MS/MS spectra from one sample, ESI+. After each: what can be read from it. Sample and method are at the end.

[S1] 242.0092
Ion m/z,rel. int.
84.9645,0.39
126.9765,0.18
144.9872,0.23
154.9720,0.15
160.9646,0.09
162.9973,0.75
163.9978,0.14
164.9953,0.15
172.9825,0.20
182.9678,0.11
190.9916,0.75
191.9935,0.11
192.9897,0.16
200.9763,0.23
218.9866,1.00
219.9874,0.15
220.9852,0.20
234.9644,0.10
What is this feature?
Likely inorganic or metal-containing ion. (p = 0.80). It comes off at 18 s.

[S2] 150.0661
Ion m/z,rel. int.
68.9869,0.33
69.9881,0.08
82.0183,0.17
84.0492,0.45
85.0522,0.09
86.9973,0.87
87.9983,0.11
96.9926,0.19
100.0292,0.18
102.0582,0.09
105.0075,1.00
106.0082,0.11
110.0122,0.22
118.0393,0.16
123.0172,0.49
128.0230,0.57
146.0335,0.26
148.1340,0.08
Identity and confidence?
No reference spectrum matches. No formula scored well. Precursor loses CH4O to 118.0393, C2H7N to 105.0075. It comes off at 22 s.

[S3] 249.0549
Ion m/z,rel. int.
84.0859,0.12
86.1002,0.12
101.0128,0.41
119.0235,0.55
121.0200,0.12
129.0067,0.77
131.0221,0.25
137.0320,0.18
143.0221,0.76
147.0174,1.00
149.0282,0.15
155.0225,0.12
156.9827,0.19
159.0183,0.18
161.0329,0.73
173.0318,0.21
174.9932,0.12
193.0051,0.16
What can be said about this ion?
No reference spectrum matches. Formula candidates: C8H13N2O5S+, score 0.24. It comes off at 22 s.

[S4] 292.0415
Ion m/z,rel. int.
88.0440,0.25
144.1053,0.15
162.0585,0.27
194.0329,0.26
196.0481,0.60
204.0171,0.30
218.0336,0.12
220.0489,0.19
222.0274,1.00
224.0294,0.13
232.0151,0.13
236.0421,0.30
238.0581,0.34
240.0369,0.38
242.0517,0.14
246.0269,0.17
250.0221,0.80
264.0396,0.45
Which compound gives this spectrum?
Likely metal adduct ion. (p = 0.63). It comes off at 37 s.

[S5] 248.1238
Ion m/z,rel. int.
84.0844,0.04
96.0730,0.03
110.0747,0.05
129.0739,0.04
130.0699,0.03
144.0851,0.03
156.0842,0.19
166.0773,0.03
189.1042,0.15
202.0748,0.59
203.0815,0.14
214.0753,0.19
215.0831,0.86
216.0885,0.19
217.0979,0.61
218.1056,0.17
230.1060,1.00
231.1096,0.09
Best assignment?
Likely metal adduct ion. (p = 0.51). It comes off at 152 s.

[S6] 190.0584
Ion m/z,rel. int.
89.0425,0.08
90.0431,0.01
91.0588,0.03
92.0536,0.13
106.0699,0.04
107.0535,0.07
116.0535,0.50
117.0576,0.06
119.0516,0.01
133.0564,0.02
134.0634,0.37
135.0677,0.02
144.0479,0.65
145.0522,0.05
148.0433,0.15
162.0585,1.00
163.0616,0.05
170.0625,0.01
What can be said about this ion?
Reads as aluminium adduct ion (AlC10H11O2+). (p = 0.58). It comes off at 160 s.

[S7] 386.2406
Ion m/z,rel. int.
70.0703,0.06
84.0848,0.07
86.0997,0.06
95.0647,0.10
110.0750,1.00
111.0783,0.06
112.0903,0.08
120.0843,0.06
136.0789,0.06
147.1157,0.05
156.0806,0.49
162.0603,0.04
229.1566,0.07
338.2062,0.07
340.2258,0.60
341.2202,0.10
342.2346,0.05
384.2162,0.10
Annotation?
Ion formula probably C17H32N5O5+. Another ion of the same compound would help confirm this. It comes off at 168 s.

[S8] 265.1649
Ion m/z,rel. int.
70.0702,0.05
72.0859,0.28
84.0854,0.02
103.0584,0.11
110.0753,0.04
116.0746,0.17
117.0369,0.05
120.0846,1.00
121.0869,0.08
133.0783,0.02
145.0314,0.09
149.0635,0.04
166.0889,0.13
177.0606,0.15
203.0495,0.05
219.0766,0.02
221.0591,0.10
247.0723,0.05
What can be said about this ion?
Ion formula probably C13H21N4O2+. The call may need more than this one scan. Much of the strong signal is not assigned to this ion. It comes off at 171 s.

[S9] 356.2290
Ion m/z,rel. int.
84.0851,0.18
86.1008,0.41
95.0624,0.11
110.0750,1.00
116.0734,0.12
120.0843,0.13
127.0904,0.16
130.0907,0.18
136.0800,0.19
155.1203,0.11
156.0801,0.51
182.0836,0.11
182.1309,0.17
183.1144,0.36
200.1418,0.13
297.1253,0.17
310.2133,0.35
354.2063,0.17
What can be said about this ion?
Ion formula probably C15H34NO8+. The call may need more than this one scan. Much of the strong signal is not assigned to this ion. It comes off at 173 s.

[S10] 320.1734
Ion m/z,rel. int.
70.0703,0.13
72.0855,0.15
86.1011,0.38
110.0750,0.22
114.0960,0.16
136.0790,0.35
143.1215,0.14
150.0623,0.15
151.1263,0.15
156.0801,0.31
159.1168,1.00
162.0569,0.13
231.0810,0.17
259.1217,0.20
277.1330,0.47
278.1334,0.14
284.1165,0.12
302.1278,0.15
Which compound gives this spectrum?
Ion formula probably C15H22N5O3+. The call may need more than this one scan. Much of the strong signal is not assigned to this ion. It comes off at 175 s.

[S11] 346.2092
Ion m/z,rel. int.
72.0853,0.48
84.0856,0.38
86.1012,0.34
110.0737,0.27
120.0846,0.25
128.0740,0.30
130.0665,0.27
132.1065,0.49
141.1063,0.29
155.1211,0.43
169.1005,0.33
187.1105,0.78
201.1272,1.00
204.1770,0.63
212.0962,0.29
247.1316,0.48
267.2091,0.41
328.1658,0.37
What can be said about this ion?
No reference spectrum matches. No formula scored well. It comes off at 183 s.

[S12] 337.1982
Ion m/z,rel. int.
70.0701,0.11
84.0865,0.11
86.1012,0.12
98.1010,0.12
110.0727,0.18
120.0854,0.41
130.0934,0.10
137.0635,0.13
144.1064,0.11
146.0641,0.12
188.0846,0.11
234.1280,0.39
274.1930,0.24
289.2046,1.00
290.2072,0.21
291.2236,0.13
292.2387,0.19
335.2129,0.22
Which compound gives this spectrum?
Reads as calcium adduct ion (CaC14H35NO3S+). (p = 0.59). It comes off at 183 s.

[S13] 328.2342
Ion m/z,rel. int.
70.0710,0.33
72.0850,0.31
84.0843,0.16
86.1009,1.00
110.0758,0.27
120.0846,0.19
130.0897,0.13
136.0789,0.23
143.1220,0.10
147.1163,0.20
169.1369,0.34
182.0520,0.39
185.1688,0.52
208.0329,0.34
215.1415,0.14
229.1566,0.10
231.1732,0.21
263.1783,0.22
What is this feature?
Ion formula probably C14H34NO7+. The call may need more than this one scan. Much of the strong signal is not assigned to this ion. It comes off at 190 s.

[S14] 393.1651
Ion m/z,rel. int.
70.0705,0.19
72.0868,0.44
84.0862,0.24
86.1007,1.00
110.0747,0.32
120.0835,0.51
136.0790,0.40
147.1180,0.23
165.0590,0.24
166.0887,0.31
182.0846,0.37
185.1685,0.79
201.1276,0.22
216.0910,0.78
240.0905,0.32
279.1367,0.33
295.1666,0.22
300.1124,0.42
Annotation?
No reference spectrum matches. No formula scored well. It comes off at 190 s.

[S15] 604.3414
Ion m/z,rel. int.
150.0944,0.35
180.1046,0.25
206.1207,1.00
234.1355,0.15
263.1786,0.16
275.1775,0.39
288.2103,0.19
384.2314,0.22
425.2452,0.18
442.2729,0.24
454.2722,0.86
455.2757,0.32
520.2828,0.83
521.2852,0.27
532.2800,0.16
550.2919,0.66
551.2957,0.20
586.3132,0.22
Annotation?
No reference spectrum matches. Formula candidates: C32H50N3O6S+, score 0.10. It comes off at 202 s.

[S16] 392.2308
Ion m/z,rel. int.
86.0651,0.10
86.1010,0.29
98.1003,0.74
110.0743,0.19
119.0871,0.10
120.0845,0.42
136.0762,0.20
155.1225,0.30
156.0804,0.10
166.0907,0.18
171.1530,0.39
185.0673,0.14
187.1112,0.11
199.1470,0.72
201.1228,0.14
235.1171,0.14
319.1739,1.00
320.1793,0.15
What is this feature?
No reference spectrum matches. No formula scored well. It comes off at 209 s.

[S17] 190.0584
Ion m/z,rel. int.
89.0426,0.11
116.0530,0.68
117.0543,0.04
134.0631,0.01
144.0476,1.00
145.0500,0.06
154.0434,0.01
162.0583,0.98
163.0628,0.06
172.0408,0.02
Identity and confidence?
Reads as aluminium adduct ion (AlC10H11O2+). (p = 0.58). It comes off at 221 s.

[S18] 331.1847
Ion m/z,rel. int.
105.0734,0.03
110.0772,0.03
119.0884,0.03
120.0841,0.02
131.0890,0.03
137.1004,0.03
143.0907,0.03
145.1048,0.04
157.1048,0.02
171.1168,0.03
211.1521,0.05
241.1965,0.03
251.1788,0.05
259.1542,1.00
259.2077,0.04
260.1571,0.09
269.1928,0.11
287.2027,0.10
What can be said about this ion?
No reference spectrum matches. Formula candidates: C19H27N2OS+, score 0.24. It comes off at 228 s.

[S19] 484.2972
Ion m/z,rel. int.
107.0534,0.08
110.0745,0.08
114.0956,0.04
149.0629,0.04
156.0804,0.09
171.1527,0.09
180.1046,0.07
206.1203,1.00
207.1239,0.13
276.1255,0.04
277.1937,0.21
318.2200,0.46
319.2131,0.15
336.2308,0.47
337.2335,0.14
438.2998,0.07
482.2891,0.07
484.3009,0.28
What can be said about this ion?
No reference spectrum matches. No formula scored well. It comes off at 236 s.

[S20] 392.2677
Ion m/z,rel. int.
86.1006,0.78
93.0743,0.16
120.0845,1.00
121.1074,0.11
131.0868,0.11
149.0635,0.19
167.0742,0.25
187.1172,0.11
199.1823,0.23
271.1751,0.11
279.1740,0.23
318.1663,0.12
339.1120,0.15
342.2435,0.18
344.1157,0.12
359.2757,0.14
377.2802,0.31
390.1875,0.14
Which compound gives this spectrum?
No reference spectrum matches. No formula scored well. It comes off at 236 s.

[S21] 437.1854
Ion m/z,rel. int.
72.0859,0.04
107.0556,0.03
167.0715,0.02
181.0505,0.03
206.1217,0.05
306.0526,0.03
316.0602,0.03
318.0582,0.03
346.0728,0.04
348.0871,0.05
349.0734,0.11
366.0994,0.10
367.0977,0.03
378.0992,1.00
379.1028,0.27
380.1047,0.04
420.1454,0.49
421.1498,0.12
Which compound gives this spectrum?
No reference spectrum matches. Formula candidates: C23H25N4O5+, score 0.28. It comes off at 240 s.

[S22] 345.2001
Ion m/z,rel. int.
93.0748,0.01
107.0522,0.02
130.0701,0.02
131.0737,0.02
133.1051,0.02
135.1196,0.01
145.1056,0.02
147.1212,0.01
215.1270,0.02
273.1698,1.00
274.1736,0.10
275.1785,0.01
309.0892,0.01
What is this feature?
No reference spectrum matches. Formula candidates: C20H29N2OS+, score 0.16. It comes off at 241 s.

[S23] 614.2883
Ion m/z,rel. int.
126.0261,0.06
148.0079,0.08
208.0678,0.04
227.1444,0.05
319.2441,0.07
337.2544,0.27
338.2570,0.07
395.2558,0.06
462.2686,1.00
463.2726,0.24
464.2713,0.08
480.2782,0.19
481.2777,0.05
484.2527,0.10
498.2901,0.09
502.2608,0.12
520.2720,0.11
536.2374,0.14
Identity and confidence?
Tentatively 3-Sulfocholyltaurine, CC(CCC(=O)NCCS(=O)(=O)O)C1CCC2C3C(O)CC4CC(OS(=O)(=O)O)CCC4(C)C3CC(O)C12C or a related isomer (C26H45NO10S2, [M+NH4]+). Class: Steroids and steroid derivatives. What was isolated is the M+1 isotope of that ion. (p = 0.51). It comes off at 248 s.

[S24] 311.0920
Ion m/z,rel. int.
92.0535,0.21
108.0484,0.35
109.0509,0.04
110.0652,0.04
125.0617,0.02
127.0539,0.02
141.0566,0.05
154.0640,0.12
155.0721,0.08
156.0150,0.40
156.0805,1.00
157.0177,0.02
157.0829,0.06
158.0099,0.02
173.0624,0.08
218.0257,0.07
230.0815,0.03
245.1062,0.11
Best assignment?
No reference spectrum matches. Formula candidates: C10H19N2O7S+, score 0.12. It comes off at 250 s.

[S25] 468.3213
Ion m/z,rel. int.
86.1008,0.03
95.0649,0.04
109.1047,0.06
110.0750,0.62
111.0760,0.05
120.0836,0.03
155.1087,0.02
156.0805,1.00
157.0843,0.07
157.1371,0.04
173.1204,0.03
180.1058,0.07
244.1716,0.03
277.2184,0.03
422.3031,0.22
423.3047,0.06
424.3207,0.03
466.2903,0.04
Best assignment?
Tentatively CCC=CCC=CCC=CCC=CCC=CCCCCCC(=O)NC(Cc1ncc[nH]1)C(=O)O or a related isomer (C28H41N3O3, [M+H]+). A better scan would help confirm this. (p = 0.56). It comes off at 257 s.
Fragment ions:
156.0805 C11H10N+
Candidates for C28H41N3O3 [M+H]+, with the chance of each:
CCC=CCC=CCC=CCC=CCC=CCCCCCC(=O)NC(Cc1ncc[nH]1)C(=O)O (18%)
none of these (82%)

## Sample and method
Source: Mus musculus
Mass spectrometer: impact
Treatment: Trypanosoma cruzi infection (CL+Luc)
Material: feces
Time: day 64 post-infection
Infection phase: post
Health: Chagas disease (infected)
Method: LC-MS C18 positive ESI, maXis Impact
Latitude and longitude as deposited: 32.84 N, 117.26 W
Extract: 50% methanol
